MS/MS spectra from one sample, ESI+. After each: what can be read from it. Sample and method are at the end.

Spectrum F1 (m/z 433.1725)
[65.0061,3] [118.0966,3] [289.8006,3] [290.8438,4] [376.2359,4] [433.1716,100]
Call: Best ion formula, uncertain: C23H26N2NaO5+. This scan alone may not settle the call. Elutes at 3.7 min.

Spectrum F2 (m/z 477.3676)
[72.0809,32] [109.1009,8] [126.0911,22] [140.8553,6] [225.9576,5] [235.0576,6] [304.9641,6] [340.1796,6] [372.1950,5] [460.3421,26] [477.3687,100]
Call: Mass differences fit NH3 to 460.3421. Peaks explained: 460.3421 C28H46NO4+, 72.0809 C4H10N+. C28H49N2O4+; most likely C28H48N2O4 as [M+H]+. No structure assigned. Likely class: Steroids and steroid derivatives. Elutes at 3.8 min.
Candidates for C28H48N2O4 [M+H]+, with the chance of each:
  CC(CCC(=O)NCCCCN)C1CCC2C3C(=O)C(O)C4CC(O)CCC4(C)C3CCC12C (in silico) 11%
  CC(CCC(=O)NCCCCN)C1CCC2C3C(O)CC4CC(=O)CCC4(C)C3CC(O)C12C (in silico) 5%
  not listed 84%

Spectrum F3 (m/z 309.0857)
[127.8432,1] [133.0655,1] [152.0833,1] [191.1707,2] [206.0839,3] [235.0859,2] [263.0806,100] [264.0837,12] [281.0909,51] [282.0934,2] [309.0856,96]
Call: Mass differences fit CO to 281.0909, CH2O2 to 263.0806. Fragment formulas: 281.0909 C16H13N2O3+, 263.0806 C16H11N2O2+. [M+H]+ of C17H12N2O4, probably Flazin, O=C(O)c1cc2c([nH]c3ccccc32)c(-c2ccc(CO)o2)n1. Elutes at 3.8 min.
Candidates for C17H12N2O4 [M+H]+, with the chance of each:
  Flazin, O=C(O)c1cc2c([nH]c3ccccc32)c(-c2ccc(CO)o2)n1 75%
  not listed 25%

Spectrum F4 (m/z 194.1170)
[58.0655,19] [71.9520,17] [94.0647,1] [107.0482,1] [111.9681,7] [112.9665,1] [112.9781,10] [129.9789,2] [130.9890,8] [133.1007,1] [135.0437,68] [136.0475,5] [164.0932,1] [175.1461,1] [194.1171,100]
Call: Mass differences fit C3H9N to 135.0437. Assigned ions: 135.0437 C8H7O2+, 58.0655 C3H8N+. C11H16NO2+; most likely C11H16NO2 as [M]+. No structure assigned. Elutes at 3.8 min.
Candidates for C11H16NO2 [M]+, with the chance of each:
  (4-carboxyphenyl)methyl-trimethylazanium, C[N+](C)(C)Cc1ccc(C(=O)O)cc1 48%
  (3-carboxyphenyl)methyl-trimethylazanium, C[N+](C)(C)Cc1cccc(C(=O)O)c1 3%
  not listed 49%

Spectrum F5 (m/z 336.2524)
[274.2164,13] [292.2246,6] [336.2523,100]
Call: Best ion formula, uncertain: C20H34NO3+. This scan alone may not settle the call. Elutes at 3.9 min.

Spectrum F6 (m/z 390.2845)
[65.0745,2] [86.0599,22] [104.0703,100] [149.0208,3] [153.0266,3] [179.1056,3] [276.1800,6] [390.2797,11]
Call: Formula candidates: C20H40NO6+ (score 0.77, explains 87%). If C20H40NO6+: fragments: 276.1800 C13H26NO5+, 104.0703 C4H10NO2+, 86.0599 C4H8NO+. Elutes at 3.9 min.

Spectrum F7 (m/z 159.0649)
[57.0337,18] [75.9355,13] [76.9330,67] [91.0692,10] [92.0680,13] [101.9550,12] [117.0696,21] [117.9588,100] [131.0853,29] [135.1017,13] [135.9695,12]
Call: Reads as inorganic or metal-containing ion. This scan alone may not settle the call. Elutes at 3.9 min.

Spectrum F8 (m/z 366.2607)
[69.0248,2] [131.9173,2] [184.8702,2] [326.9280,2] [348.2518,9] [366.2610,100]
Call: Best ion formula, uncertain: C19H37NNaO4+. Elutes at 3.9 min.

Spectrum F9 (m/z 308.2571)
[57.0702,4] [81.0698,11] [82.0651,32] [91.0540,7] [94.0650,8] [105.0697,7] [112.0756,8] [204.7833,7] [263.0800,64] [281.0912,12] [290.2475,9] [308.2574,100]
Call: Mass differences fit H2O to 290.2475. Fragments with one fitting formula: 94.0650 C6H8N+, 82.0651 C5H8N+, 81.0698 C6H9+. Elutes at 3.9 min.

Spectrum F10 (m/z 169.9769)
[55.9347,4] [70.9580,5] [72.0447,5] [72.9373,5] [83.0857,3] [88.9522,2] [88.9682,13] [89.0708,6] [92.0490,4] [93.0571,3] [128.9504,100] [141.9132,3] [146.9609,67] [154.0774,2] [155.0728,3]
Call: Reads as inorganic or metal-containing ion. Elutes at 4.0 min.

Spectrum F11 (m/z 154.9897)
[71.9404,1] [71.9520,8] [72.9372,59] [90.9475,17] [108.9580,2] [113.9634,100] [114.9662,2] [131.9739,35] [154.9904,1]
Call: Reads as inorganic or metal-containing ion. Elutes at 4.0 min.

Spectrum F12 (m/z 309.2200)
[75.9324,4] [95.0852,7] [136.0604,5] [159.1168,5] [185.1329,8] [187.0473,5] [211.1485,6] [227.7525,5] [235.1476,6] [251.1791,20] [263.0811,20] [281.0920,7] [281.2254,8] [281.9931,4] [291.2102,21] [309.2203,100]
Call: Mass differences fit H2O to 291.2102, CO to 281.2254. Best ion formula, uncertain: C22H29O+. This ion alone may not settle the call. Elutes at 4.0 min.

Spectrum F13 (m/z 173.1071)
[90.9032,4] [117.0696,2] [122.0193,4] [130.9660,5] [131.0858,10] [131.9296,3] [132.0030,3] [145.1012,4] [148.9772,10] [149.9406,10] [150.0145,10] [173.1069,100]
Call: Composition C11H13N2+; not identified further. This scan alone may not settle the call. Elutes at 4.1 min.

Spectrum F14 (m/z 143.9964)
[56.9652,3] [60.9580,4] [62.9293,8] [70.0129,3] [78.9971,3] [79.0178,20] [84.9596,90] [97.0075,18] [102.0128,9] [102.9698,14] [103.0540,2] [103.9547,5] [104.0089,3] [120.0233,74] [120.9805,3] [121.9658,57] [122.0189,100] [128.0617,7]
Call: Reads as inorganic or metal-containing ion. This scan alone may not settle the call. Elutes at 4.1 min.

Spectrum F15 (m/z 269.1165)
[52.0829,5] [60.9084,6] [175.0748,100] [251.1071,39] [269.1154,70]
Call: Mass differences fit H2O to 251.1071. Fragments: 251.1071 C17H15O2+, 175.0748 C11H11O2+. C17H17O3+; most likely C17H16O3 as [M+H]+. No structure assigned. Elutes at 4.1 min.

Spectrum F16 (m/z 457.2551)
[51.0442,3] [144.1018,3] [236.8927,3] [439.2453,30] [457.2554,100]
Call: Mass differences fit H2O to 439.2453. Composition C25H38NaO6+; not identified further. This scan alone may not settle the call. Elutes at 4.2 min.

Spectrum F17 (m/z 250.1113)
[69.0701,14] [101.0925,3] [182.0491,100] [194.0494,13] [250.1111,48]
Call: Mass differences fit C4H8 to 194.0494, C5H8 to 182.0491. Assigned ions: 194.0494 C7H8N5S+, 182.0491 C6H8N5S+, 69.0701 C5H9+. Tentatively N-(3-methylbut-2-enyl)-2-methylsulfanyl-7H-purin-6-amine, CSc1nc(NCC=C(C)C)c2[nH]cnc2n1 (C11H15N5S, [M+H]+). Elutes at 4.2 min.
Candidates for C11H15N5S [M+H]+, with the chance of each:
  N-(3-methylbut-2-enyl)-2-methylsulfanyl-7H-purin-6-amine, CSc1nc(NCC=C(C)C)c2[nH]cnc2n1 62%
  not listed 38%

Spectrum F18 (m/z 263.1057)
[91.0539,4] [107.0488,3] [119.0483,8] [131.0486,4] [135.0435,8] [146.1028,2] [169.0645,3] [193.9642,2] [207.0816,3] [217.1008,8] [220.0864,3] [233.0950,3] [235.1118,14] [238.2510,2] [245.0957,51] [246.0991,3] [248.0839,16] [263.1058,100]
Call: Mass differences fit H2O to 245.0957, CO to 235.1118, CH2O2 to 217.1008. Main product ions: 245.0957 C18H13O+, 235.1118 C17H15O+, 217.1008 C17H13+, 135.0435 C8H7O2+. C18H15O2+; most likely C18H14O2 as [M+H]+. No structure assigned. Elutes at 4.3 min.

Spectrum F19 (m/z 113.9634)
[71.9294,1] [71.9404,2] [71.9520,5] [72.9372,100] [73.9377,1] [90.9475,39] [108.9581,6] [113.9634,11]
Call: Reads as inorganic or metal-containing ion. Elutes at 4.5 min.

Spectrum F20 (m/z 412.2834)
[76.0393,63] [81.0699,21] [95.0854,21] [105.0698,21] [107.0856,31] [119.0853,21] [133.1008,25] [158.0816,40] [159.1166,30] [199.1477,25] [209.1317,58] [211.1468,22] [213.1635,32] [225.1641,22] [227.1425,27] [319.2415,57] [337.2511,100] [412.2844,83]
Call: Mass differences fit C2H5NO2 to 337.2511. Fragments: 337.2511 C24H33O+, 319.2415 C24H31+, 209.1317 C16H17+, 76.0393 C2H6NO2+. C26H38NO3+; most likely C26H41NO5 as [M+H-2H2O]+. No structure assigned. Likely class: Steroids and steroid derivatives. Elutes at 4.5 min.

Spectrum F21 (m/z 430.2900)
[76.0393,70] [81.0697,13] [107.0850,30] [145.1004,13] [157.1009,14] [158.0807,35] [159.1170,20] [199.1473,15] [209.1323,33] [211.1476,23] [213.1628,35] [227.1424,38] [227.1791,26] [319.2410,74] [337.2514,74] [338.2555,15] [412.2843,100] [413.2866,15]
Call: Fragments with one fitting formula: 158.0807 C7H12NO3+, 107.0850 C8H11+, 76.0393 C2H6NO2+. Elutes at 4.5 min.

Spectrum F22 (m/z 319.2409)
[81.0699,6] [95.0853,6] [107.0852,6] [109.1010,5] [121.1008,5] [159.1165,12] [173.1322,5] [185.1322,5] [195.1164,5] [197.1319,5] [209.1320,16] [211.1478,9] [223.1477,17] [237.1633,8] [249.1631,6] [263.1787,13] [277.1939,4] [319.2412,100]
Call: Mass differences fit C3H6 to 277.1939, C4H8 to 263.1787. Peaks explained: 263.1787 C20H23+, 237.1633 C18H21+, 223.1477 C17H19+, 211.1478 C16H19+, 209.1320 C16H17+, 159.1165 C12H15+. Best ion formula, uncertain: C24H31+. Elutes at 4.5 min.

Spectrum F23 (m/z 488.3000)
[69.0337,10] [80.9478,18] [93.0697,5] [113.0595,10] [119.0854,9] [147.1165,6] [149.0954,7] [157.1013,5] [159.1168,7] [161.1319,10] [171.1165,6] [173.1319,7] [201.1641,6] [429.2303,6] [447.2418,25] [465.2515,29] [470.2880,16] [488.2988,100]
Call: Best ion formula, uncertain: C28H42NO6+. This scan alone may not settle the call. Elutes at 4.5 min.

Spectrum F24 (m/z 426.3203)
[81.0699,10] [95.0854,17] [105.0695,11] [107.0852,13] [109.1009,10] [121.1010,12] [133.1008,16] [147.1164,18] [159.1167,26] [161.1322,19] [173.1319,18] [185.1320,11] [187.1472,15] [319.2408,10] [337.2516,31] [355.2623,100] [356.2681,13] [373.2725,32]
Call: Fragments: 373.2725 C24H37O3+, 355.2623 C24H35O2+. [M+NH4]+ of C24H40O5, probably Muricholic acid, CC(CCC(=O)O)C1CCC2C3C(O)C(O)C4CC(O)CCC4(C)C3CCC12C. Elutes at 4.5 min.
Candidates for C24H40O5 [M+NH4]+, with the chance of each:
  Muricholic acid, CC(CCC(=O)O)C1CCC2C3C(O)C(O)C4CC(O)CCC4(C)C3CCC12C 73%
  CC(CCC(=O)O)C1CCC2C3C(O)CC4CC(O)CCC4(C)C3C(O)CC12C 5%
  not listed 22%

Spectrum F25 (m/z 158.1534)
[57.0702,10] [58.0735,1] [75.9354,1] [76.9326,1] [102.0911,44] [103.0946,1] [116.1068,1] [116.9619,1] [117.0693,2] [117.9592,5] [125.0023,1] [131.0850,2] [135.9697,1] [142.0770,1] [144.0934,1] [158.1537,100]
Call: Mass differences fit C4H8 to 102.0911. C9H20NO+; most likely C9H19NO as [M+H]+. No structure assigned. This scan alone may not settle the call. Elutes at 4.6 min.

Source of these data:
Source: Rattus
MS platform: Q Exactive
Preparation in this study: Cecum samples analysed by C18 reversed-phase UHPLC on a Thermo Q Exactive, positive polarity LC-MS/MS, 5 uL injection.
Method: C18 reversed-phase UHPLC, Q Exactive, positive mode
Material: cecum
Data set: SEED - Rat Cecum
Keywords: SEED, CMI, rat, cecum
